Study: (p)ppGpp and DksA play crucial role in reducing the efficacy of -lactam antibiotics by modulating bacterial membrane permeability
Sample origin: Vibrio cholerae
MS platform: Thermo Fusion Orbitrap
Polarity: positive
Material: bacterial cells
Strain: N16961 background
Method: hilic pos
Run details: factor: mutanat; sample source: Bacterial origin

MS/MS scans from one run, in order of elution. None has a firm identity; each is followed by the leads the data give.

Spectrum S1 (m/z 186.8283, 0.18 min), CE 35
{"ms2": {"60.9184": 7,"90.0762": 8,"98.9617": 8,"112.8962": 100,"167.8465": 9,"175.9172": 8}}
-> Reads as inorganic or metal-containing ion.

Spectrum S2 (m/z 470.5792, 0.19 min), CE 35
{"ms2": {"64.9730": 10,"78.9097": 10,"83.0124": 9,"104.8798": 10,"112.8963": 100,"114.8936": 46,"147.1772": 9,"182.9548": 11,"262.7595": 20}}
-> Reads as inorganic or metal-containing ion.

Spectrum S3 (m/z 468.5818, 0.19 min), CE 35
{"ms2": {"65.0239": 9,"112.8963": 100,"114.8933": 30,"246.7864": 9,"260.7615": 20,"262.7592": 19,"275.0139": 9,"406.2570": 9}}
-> Reads as inorganic or metal-containing ion.

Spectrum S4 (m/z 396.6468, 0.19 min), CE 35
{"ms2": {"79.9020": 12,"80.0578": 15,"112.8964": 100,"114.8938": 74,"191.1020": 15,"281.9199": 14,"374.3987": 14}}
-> Reads as inorganic or metal-containing ion. This scan alone may not settle the call.

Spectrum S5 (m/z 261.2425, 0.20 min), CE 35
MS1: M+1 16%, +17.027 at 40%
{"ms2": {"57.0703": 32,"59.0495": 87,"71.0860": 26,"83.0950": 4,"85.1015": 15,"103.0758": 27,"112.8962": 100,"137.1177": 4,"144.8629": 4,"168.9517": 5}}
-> Likely formula C15H32O3 ([M+H]+, ion C15H33O3+). Likely class: Organooxygen compounds.
Fragment ions: 103.0758 C5H11O2+; 85.1015 C6H13+; 71.0860 C5H11+; 59.0495 C3H7O+; 57.0703 C4H9+
Chance of each structure for C15H32O3 [M+H]+: 1-[2-(2-methoxyethoxy)ethoxy]decane, CCCCCCCCCCOCCOCCOC, p=0.45; other, p=0.55

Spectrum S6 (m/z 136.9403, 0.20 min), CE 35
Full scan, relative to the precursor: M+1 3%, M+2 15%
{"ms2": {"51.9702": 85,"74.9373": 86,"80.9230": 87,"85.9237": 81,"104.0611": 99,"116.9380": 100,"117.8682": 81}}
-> Reads as inorganic or metal-containing ion.

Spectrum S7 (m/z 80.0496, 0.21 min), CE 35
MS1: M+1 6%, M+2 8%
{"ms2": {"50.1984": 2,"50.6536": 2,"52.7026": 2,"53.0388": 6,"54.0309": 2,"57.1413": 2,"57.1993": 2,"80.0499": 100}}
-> Composition C5H6N+; not identified further. This scan alone may not settle the call.

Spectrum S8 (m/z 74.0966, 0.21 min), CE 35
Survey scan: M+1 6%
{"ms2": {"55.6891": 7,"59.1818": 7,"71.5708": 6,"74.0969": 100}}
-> Tentative composition C4H12N+. May be an in-source fragment.
